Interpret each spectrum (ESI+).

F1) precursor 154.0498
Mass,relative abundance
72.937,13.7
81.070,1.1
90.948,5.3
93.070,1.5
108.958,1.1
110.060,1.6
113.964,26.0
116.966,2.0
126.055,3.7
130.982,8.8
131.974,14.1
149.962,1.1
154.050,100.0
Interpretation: Reads as inorganic or metal-containing ion. Retention 0.5 min.

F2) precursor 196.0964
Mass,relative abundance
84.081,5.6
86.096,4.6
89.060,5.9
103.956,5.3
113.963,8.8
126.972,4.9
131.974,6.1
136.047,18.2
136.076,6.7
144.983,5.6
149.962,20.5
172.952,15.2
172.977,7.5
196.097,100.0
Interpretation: Composition C10H14NO3+; not identified further. This ion alone may not settle the call. Retention 1.4 min.

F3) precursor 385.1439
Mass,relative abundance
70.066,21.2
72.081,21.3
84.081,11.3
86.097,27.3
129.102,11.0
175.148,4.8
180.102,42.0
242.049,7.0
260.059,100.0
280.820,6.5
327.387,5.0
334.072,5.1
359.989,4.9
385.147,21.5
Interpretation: Small ions: 129.102 C6H13N2O+, 86.097 C5H12N+, 84.081 C5H10N+, 72.081 C4H10N+, 70.066 C4H8N+. Possible markers: 86.097 (leucine or isoleucine immonium), 70.066 (proline immonium). Retention 2.2 min.

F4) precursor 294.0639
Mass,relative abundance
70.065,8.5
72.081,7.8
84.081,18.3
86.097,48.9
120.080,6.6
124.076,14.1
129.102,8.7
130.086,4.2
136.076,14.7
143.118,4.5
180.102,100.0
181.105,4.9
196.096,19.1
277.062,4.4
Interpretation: Small ions: 136.076 C8H10NO+, 124.076 C7H10NO+, 120.080 C8H10N+, 86.097 C5H12N+, 84.081 C5H10N+, 72.081 C4H10N+, 70.065 C4H8N+. Possible markers: 86.097 (leucine or isoleucine immonium), 84.081 (lysine or pipecolate immonium). Formula candidates: C10H16NO7S+ 0.28. Retention 2.4 min.

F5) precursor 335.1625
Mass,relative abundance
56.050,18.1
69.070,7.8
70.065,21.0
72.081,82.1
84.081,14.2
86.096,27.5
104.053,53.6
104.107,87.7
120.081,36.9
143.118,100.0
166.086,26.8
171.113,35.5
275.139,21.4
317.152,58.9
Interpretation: Precursor loses H2O to 317.152. Formula candidates: C14H27N2O5S+ 0.79. The first would be C14H26N2O5S as [M+H]+. Under C14H27N2O5S+: fragments: 317.152 C14H25N2O4S+, 171.113 C8H15N2O2+, 166.086 C9H12NO2+, 143.118 C7H15N2O+, 120.081 C8H10N+, 104.107 C5H14NO+, 104.053 C4H10NS+, 86.096 C5H12N+, 84.081 C5H10N+, 72.081 C4H10N+, 70.065 C4H8N+, 69.070 C5H9+, 56.050 C3H6N+. Retention 2.4 min.

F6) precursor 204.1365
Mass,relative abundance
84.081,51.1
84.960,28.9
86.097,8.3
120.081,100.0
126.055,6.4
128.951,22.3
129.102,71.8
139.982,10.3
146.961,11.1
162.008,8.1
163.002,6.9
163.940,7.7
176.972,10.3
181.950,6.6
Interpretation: Small ions: 120.081 C8H10N+, 86.097 C5H12N+, 84.081 C5H10N+. Possible markers: 120.081 (phenylalanine immonium), 84.081 (lysine or pipecolate immonium). Retention 2.5 min.

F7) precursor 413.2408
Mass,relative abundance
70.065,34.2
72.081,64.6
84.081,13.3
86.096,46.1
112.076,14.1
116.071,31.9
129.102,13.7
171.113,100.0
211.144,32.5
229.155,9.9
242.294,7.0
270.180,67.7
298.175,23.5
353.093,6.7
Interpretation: Small ions: 171.113 C8H15N2O2+, 129.102 C6H13N2O+, 116.071 C5H10NO2+, 112.076 C6H10NO+, 86.096 C5H12N+, 84.081 C5H10N+, 72.081 C4H10N+, 70.065 C4H8N+. Possible markers: 86.096 (leucine or isoleucine immonium), 70.065 (proline immonium). Retention 2.5 min.

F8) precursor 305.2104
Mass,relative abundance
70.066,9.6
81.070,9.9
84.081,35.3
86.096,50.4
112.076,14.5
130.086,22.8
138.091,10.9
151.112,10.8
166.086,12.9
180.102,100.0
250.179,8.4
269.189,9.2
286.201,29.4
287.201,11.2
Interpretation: Precursor loses H2O to 287.201. Small ions: 151.112 C10H15O+, 112.076 C6H10NO+, 86.096 C5H12N+, 84.081 C5H10N+, 81.070 C6H9+, 70.066 C4H8N+. Possible markers: 86.096 (leucine or isoleucine immonium), 84.081 (lysine or pipecolate immonium). Retention 2.6 min.

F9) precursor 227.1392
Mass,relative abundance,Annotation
55.055,16.7,C4H7+
83.086,36.0,C6H11+
86.096,5.1,C5H12N+
126.091,100.0,C7H12NO+
140.107,10.4,C8H14NO+
163.940,10.9,
168.102,8.2,C9H14NO2+
181.951,7.7,
185.128,4.7,C9H17N2O2+
186.043,25.2,
194.117,4.6,
195.049,22.5,
204.054,4.5,
209.128,8.3,C11H17N2O2+
Interpretation: C11H19N2O3+; most likely C11H18N2O3 as [M+H]+. No structure assigned. Retention 2.7 min.

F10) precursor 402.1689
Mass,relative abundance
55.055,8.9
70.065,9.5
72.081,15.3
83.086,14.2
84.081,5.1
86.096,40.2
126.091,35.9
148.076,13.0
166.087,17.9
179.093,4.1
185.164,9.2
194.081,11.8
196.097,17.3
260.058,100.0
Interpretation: Small ions: 166.087 C9H12NO2+, 126.091 C7H12NO+, 86.096 C5H12N+, 84.081 C5H10N+, 83.086 C6H11+, 72.081 C4H10N+, 70.065 C4H8N+, 55.055 C4H7+. Possible markers: 86.096 (leucine or isoleucine immonium). Formula candidates: C17H28N3O6S+ 0.43. Retention 2.9 min.

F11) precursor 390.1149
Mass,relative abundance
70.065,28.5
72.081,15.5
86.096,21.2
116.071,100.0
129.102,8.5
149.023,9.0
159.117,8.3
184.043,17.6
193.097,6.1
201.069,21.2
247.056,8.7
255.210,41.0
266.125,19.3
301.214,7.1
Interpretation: Small ions: 159.117 C12H15+, 129.102 C6H13N2O+, 116.071 C5H10NO2+, 86.096 C5H12N+, 72.081 C4H10N+, 70.065 C4H8N+. Possible markers: 86.096 (leucine or isoleucine immonium), 70.065 (proline immonium). Retention 3.0 min.

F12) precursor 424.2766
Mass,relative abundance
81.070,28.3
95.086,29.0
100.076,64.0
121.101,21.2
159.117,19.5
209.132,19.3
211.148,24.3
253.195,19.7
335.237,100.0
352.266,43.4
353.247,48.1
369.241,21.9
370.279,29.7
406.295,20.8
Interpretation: Small ions: 159.117 C12H15+, 121.101 C9H13+, 100.076 C5H10NO+, 95.086 C7H11+, 81.070 C6H9+. Retention 3.6 min.

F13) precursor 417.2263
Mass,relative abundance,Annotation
81.070,40.2,C6H9+
95.085,54.2,C7H11+
107.085,39.2,C8H11+
129.091,52.7,C7H13O2+
133.101,40.9,C10H13+
145.101,57.1,C11H13+
157.102,53.8,C12H13+
159.118,51.3,C12H15+
169.101,42.7,C13H13+
197.132,42.0,C15H17+
363.196,38.2,C24H27O3+
381.203,64.8,
381.281,100.0,
399.294,75.0,
Interpretation: Composition C24H33O6+; not identified further. Retention 3.6 min.

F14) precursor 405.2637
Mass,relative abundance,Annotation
81.070,18.8,C6H9+
93.070,24.5,C7H9+
107.086,22.3,C8H11+
121.101,21.4,C9H13+
133.101,19.6,C10H13+
135.117,20.5,C10H15+
157.102,32.4,C12H13+
159.117,24.3,C12H15+
171.116,19.7,C13H15+
351.232,68.3,C24H31O2+
369.242,100.0,C24H33O3+
370.245,20.6,
387.250,56.4,
405.266,19.4,C24H37O5+ precursor
Interpretation: C24H37O5+; most likely C24H36O5 as [M+H]+. No structure assigned. Retention 3.8 min.
Chance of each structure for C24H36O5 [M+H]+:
  12alpha-hydroxy-3,7-diketocholanic acid, CC(CCC(=O)O)C1CCC2C3C(=O)CC4CC(=O)CCC4(C)C3CC(O)C12C 15%
  3alpha,12alpha-Dihydroxy-6-oxo-5beta-chol-7-en-24-oic Acid, CC(CCC(=O)O)C1CCC2C3=CC(=O)C4CC(O)CCC4(C)C3CC(O)C21C 9%
  6,7-diketolithocholic acid, CC(CCC(=O)O)C1CCC2C3C(=O)C(=O)C4CC(O)CCC4(C)C3CCC12C 4%
  3alpha-Hydroxy-1,7-dioxo-5beta-cholan-24-oic Acid, CC(CCC(=O)O)C1CCC2C3C(=O)CC4CC(O)CC(=O)C4(C)C3CCC12C 4%
  2beta,3beta-Dihydroxy-6-oxo-5alpha-chol-7-en-24-oic acid, CC(CCC(=O)O)C1CCC2C3=CC(=O)C4CC(O)C(O)CC4(C)C3CCC21C 3%
  not listed 65%

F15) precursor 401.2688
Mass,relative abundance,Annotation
93.070,35.0,C7H9+
95.086,41.4,C7H11+
105.070,30.0,C8H9+
107.086,44.9,C8H11+
119.085,41.4,C9H11+
145.101,38.3,C11H13+
147.117,31.9,C11H15+
157.101,39.9,C12H13+
171.117,34.5,C13H15+
173.133,31.1,C13H17+
245.153,91.9,C16H21O2+
349.216,55.0,C24H29O2+
367.223,65.8,
385.235,100.0,
Interpretation: Tentative composition C25H37O4+. Retention 4.4 min.

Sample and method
Species: Rattus norvegicus
Mass spectrometer: maXis
Preparation in this study: Fecal pellets (50 mg) extracted in 50% MeOH with bead homogenization, lyophilized and resuspended. Kinetex C18 UHPLC with a water/acetonitrile formic acid gradient, positive ESI, data-dependent MS/MS.
Method: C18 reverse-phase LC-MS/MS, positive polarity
Material: feces
Data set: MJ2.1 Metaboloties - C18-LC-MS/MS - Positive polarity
